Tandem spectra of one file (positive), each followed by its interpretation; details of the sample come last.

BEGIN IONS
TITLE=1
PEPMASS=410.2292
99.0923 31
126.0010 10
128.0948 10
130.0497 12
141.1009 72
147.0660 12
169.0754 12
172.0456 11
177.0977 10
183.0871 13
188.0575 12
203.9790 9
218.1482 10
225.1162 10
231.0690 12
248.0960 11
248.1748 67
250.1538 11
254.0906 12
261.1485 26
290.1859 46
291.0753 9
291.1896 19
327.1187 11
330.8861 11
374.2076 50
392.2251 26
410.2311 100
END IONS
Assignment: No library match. Formula: undetermined. Precursor loses 2 H2O to 374.2076. Low-mass fragments fit 130.0497 C5H8NO3+, 99.0923 C5H11N2+. RT = 133 s

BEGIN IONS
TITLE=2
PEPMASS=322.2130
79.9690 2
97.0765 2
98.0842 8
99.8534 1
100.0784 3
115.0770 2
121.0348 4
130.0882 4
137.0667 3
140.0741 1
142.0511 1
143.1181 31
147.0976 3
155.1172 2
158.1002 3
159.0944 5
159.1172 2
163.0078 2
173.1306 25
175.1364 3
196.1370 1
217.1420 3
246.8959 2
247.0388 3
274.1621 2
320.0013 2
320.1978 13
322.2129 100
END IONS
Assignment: Likely O-Desarylranolazine, Cc1cccc(C)c1NC(=O)CN1CCN(CC(O)CO)CC1 (C17H27N3O3, [M+H]+). RT = 125 s

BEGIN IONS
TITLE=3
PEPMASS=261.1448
83.0623 8
84.0435 25
84.9563 8
85.0758 18 C4H9N2+
86.0601 8 C4H8NO+
86.0958 85 C5H12N+
87.0987 9
102.0555 9 C4H8NO2+
113.0716 16 C5H9N2O+
113.9619 9
128.9807 9
129.0003 9
130.0503 25 C5H8NO3+
132.1029 100 C6H14NO2+
133.1031 9
142.0544 8
145.0645 12 C10H9O+
196.9318 9
197.0357 10
198.1138 10 C10H16NO3+ (CH5NO2 lost)
200.0771 8
237.0231 9
239.0870 8
240.0026 8
244.0753 8
244.1207 32
253.0785 8
261.1437 74 precursor
END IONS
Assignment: Tentatively gamma-Glutamylleucine, CC(C)CC(NC(=O)CCC(N)C(=O)O)C(=O)O or a related isomer (C11H20N2O5, [M+H]+). Class: Carboxylic acids and derivatives. Confidence 0.58. RT = 123 s.
Structure candidates for C11H20N2O5 [M+H]+, most likely first: 0.44 gamma-Glutamylleucine, CC(C)CC(NC(=O)CCC(N)C(=O)O)C(=O)O | 0.24 gamma-Glu-Ile, CCC(C)C(NC(=O)CCC(N)C(=O)O)C(=O)O | 0.04 Glu-Leu, CC(C)CC(NC(=O)C(N)CCC(=O)O)C(=O)O | 0.04 2-[[(4S)-4-amino-4-carboxybutanoyl]amino]hexanoic acid, CCCCC(NC(=O)CCC(N)C(=O)O)C(=O)O | 0.24 none of these

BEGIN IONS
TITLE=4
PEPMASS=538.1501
86.0939 17
136.0741 46
151.0986 55 C9H13NO+•
164.8996 16
166.0841 15
168.0987 41 C4H14N3O4+
180.0416 23 C7H6N3O3+
188.9537 17
191.9682 14
195.0224 34
198.0583 100 C9H12NO2S+
199.0684 24
223.0779 20 C10H13N3OS+•
239.0318 15
248.1737 32
325.9544 18
351.0328 16 C13H9N3O9+•
368.9668 19
381.3102 16
391.1391 17 C20H23O8+
395.7292 19
403.9852 15
480.2555 17
498.5025 24
507.5057 34
535.9276 15
536.2684 20
538.1476 19 precursor
END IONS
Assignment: Tentatively COc1ccc2nc(S(=O)Cc3ncc(COC4OC(C(=O)O)C(O)C(O)C4O)c(OC)c3C)[nH]c2c1 or a related isomer (C23H27N3O10S, [M+H]+). This scan alone may not settle the call. Confidence 0.69. RT = 136 s.
Structure candidates for C23H27N3O10S [M+H]+, most likely first: 0.25 COc1ccc2nc(S(=O)Cc3ncc(COC4OC(C(=O)O)C(O)C(O)C4O)c(OC)c3C)[nH]c2c1 | 0.75 none of these

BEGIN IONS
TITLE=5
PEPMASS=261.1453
84.0456 60
86.0969 79 C5H12N+
87.0990 10
97.9608 6
111.0551 6 C5H7N2O+
113.0734 9
117.9329 5
130.0510 11 C5H8NO3+
132.1021 100 C6H14NO2+
134.9943 5
141.0665 7 C6H9N2O2+
141.9627 6
142.0516 11
170.0493 8
170.1166 9
174.0345 5
193.0063 8
198.1129 20 C10H16NO3+ (CH5NO2 lost)
199.1177 8
199.1515 6
214.9258 5
216.1422 10
224.0759 7
229.9735 6
238.9777 8
244.1196 12
253.2468 7
261.1450 75 precursor
END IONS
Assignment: Tentatively gamma-Glutamylleucine, CC(C)CC(NC(=O)CCC(N)C(=O)O)C(=O)O or a related isomer (C11H20N2O5, [M+H]+). Class: Carboxylic acids and derivatives. Confidence 0.56. RT = 126 s.
Structure candidates for C11H20N2O5 [M+H]+, most likely first: 0.45 gamma-Glutamylleucine, CC(C)CC(NC(=O)CCC(N)C(=O)O)C(=O)O | 0.20 gamma-Glu-Ile, CCC(C)C(NC(=O)CCC(N)C(=O)O)C(=O)O | 0.05 2-[[(4S)-4-amino-4-carboxybutanoyl]amino]hexanoic acid, CCCCC(NC(=O)CCC(N)C(=O)O)C(=O)O | 0.03 Glu-Leu, CC(C)CC(NC(=O)C(N)CCC(=O)O)C(=O)O | 0.27 none of these

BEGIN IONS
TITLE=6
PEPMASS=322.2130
81.0324 2
84.9609 3
96.0849 3
113.1003 4
116.0685 3
123.9595 3
129.0904 3 C7H13O2+
137.1084 3 C8H13N2+
143.0807 3
143.1184 38 C7H15N2O+
170.9654 3
173.1273 18
174.1403 3
174.9701 3
185.9243 3
204.1853 3
224.0352 4
230.0806 2
237.0103 2
239.9767 3
246.1517 3
265.2509 4
268.9985 3
277.1685 4
280.9417 3
297.0715 2
320.1951 7
322.2137 100 precursor
END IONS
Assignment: Ion formula probably C17H28N3O3+. Confidence 0.54. RT = 124 s

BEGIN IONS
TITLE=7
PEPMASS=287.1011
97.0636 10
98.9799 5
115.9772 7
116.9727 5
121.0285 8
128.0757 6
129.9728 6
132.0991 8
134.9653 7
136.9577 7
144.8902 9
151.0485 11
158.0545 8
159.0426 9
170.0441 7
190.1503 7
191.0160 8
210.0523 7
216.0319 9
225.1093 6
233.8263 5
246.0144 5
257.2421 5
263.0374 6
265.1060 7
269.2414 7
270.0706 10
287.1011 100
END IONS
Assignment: Composition C13H16N2NaO4+; not identified further. Another ion of the same compound would help confirm this. RT = 127 s

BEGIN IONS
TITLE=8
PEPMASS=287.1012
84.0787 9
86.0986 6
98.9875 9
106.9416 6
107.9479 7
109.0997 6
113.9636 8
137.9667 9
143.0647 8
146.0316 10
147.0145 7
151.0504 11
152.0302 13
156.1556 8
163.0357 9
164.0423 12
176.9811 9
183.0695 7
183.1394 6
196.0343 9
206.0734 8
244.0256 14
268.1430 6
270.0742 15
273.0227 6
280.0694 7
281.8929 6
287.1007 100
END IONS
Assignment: Ion formula probably C13H16N2NaO4+. Another ion of the same compound would help confirm this. RT = 124 s

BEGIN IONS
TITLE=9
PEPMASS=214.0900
74.9768 8
84.9608 24
107.0502 5 C7H7O+
121.0854 6
122.0992 6
123.0438 7 C7H7O2+ (C3H9NS lost)
123.0992 8
126.0035 6
131.9282 6
132.9954 8
135.1160 5
136.0762 34 C8H10NO+ (C2H6OS lost)
137.0631 6 C5H13O2S+ (C5H3N lost)
141.0252 7
143.0452 7
143.9978 13
147.0920 7
148.0984 7
151.0735 14
151.0993 100 C9H13NO+•
153.0625 7
156.0051 6
162.0120 7
162.0443 6
177.0332 7
189.9816 6
197.1702 8
214.0892 18 precursor
END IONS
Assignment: Ion C10H16NO2S+, likely [M+H]+ of C10H15NO2S; structure open. Confidence 0.78. RT = 127 s.
Structure candidates for C10H15NO2S [M+H]+, most likely first: 0.22 4-methoxy-3,5-dimethyl-2-(methylsulfinylmethyl)pyridine, COc1c(C)cnc(CS(C)=O)c1C | 0.78 none of these

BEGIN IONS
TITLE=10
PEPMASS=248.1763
99.0918 55 C5H11N2+
100.0943 3
248.1765 100
END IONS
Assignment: Ion formula probably C14H22N3O+. Confidence 0.55. RT = 133 s.
Structure candidates for C14H21N3O [M+H]+, most likely first: 0.41 N-(2,6-dimethylphenyl)-2-piperazin-1-ylacetamide, Cc1cccc(C)c1NC(=O)CN1CCNCC1 | 0.59 none of these

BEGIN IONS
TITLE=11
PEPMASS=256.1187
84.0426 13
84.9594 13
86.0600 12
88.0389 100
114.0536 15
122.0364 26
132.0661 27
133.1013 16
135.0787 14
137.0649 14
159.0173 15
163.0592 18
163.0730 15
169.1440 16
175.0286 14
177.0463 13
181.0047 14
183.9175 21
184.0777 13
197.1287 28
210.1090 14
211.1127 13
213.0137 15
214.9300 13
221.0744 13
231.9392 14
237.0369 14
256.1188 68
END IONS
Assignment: Ion formula probably C12H18NO5+. This scan alone may not settle the call. RT = 135 s

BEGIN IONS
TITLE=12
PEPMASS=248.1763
99.0919 58 C5H11N2+
100.0946 4
248.1766 100 precursor
END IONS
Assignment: Ion formula probably C14H22N3O+. Class: Carboxylic acids and derivatives. Confidence 0.55. RT = 134 s.
Structure candidates for C14H21N3O [M+H]+, most likely first: 0.41 N-(2,6-dimethylphenyl)-2-piperazin-1-ylacetamide, Cc1cccc(C)c1NC(=O)CN1CCNCC1 | 0.59 none of these

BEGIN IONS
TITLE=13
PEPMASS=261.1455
84.0460 23
85.0749 3
85.9696 3
86.0970 57 C5H12N+
91.0566 4
102.0566 5
113.0696 5
130.0501 19 C5H8NO3+
132.1024 100 C6H14NO2+
133.1086 8
141.0618 5
156.0665 4
159.0441 3
159.9707 6
174.0212 4
178.9974 3
185.9847 3
191.1167 3
197.1288 4
198.1120 19 C10H16NO3+ (CH5NO2 lost)
217.0391 3
219.0638 3
233.0312 4
243.1325 3
244.1195 27
245.1179 7
251.0381 5
261.1454 55 precursor
END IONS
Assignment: Tentatively gamma-Glutamylleucine, CC(C)CC(NC(=O)CCC(N)C(=O)O)C(=O)O or a related isomer (C11H20N2O5, [M+H]+). Class: Carboxylic acids and derivatives. Confidence 0.54. RT = 124 s.
Structure candidates for C11H20N2O5 [M+H]+, most likely first: 0.54 gamma-Glutamylleucine, CC(C)CC(NC(=O)CCC(N)C(=O)O)C(=O)O | 0.15 gamma-Glu-Ile, CCC(C)C(NC(=O)CCC(N)C(=O)O)C(=O)O | 0.08 2-[[(4S)-4-amino-4-carboxybutanoyl]amino]hexanoic acid, CCCCC(NC(=O)CCC(N)C(=O)O)C(=O)O | 0.23 none of these

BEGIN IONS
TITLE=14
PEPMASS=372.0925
113.0210 5
121.0001 4
121.0282 100 C7H5O2+
129.1028 6
131.0825 5
150.0527 3
159.0261 5
159.0949 3
160.9596 5
178.0487 3
181.0708 3
186.9717 5 C2H3O10+
195.9174 4
196.0612 93 C9H10NO4+
197.0652 21
206.8894 6
221.0137 4
248.1721 3
254.1292 6
268.0143 8
276.9848 4
291.1469 4
300.0609 3
307.0116 3
316.9302 4
329.9871 3
334.0265 5
354.1384 5
END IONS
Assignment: Ion C15H18NO10+, likely [M+H]+ of C15H17NO10; structure open. Confidence 0.78. RT = 131 s.
Structure candidates for C15H17NO10 [M+H]+, most likely first: 0.19 salicyluric beta-glucuronide, O=C(CNC(=O)c1ccccc1O)OC1OC(C(=O)O)C(O)C(O)C1O | 0.08 O=C(O)CNC(=O)c1ccccc1OC1OC(C(=O)O)C(O)C(O)C1O | 0.05 O=C(O)CNC(=O)c1ccc(OC2OC(C(=O)O)C(O)C(O)C2O)cc1 (in silico) | 0.68 none of these

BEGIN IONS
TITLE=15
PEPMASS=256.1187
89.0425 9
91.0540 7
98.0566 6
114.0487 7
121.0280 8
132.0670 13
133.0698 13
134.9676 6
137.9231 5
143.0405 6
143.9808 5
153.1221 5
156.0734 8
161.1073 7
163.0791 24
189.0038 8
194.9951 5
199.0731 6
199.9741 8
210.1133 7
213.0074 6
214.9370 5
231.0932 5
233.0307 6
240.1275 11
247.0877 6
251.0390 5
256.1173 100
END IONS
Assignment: Ion formula probably C12H18NO5+. This scan alone may not settle the call. RT = 134 s

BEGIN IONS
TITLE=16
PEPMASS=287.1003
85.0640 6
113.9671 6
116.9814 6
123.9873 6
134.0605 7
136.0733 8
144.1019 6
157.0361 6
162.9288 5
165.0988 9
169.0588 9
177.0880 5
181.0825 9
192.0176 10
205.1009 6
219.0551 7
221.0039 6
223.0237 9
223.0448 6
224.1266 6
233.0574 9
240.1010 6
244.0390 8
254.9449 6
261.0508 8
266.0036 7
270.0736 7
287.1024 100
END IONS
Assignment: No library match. Formula: undetermined. Precursor loses NH3 to 270.0736. Low-mass fragments fit 144.1019 C7H14NO2+. RT = 125 s

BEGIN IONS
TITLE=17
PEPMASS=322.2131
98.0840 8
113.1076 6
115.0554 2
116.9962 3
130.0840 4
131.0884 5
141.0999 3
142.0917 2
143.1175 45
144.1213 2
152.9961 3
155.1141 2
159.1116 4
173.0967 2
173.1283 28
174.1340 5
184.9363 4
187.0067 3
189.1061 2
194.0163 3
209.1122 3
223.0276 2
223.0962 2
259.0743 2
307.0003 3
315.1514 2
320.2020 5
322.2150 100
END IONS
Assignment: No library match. Formula: undetermined. Low-mass fragments fit 173.1283 C8H17N2O2+, 113.1076 C6H13N2+. RT = 123 s

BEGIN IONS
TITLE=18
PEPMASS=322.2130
97.0772 1
98.0839 3
100.0742 1
105.0355 1
109.0644 1
112.0723 1
125.1002 1
136.8570 1
139.0232 1
143.1177 29 C7H15N2O+
144.1225 2
151.9944 1
156.1050 1
157.0960 1
158.1052 2
159.1103 1
160.0283 1
173.1299 23
174.1349 2
180.2037 1
185.1244 1
194.9704 1
195.0905 1
198.0059 1
251.0132 1
277.0946 1
282.7747 1
322.2143 100 precursor
END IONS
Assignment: Ion C17H28N3O3+, likely [M+H]+ of C17H27N3O3; structure open. This scan alone may not settle the call. Confidence 0.84. RT = 137 s.
Structure candidates for C17H27N3O3 [M+H]+, most likely first: 0.31 O-Desarylranolazine, Cc1cccc(C)c1NC(=O)CN1CCN(CC(O)CO)CC1 | 0.69 none of these

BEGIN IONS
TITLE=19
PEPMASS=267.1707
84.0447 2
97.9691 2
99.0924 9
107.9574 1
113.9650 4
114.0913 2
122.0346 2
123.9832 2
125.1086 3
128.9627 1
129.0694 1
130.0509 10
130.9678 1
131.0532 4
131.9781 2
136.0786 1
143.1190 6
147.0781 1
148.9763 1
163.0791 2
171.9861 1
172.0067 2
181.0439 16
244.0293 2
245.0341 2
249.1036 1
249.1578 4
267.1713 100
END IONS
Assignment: Ion C14H23N2O3+, likely [M+H]+ of C14H22N2O3; structure open. RT = 125 s

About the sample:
Sample origin: Homo sapiens
MS platform: maXis 4G
Preparation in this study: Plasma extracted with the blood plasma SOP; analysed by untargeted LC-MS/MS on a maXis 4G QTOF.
Material: blood plasma
Clinical group: healthy
Data set: Nobel twin study blood plasma
Repository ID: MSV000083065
